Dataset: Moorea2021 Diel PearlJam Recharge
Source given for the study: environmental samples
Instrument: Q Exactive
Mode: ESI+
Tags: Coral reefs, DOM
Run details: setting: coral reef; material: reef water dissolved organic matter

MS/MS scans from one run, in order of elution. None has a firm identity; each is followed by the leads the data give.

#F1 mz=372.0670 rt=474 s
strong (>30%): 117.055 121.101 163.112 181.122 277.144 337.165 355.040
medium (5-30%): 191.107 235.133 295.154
Precursor loses NH3 to 355.040. Fragments with one fitting formula: 163.112 C11H15O+, 121.101 C9H13+, 117.055 C5H9O3+. Formula: undetermined. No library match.

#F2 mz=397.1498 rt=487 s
strong (>30%): 237.076 [C12H13O5+]
medium (5-30%): 99.044 [C5H7O2+] 149.023 [C8H5O3+] 193.049 [C10H9O4+] 196.134 256.085 356.174
weak (<5%): 111.044 155.071 187.096
Best ion formula, uncertain: C19H25O9+. Another ion of the same compound would help confirm this. (p = 0.61)

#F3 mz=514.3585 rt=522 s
strong (>30%): 89.060 [C4H9O2+] 133.086 [C6H13O3+] 155.070 [C8H11O3+] 177.112 [C8H17O4+] 193.050 [C10H9O4+] 281.102 283.175 [C12H27O7+] 409.150 497.202
medium (5-30%): 237.076 [C12H13O5+]
C24H52NO10+; most likely C24H48O10 as [M+NH4]+. No structure assigned. (p = 0.95)
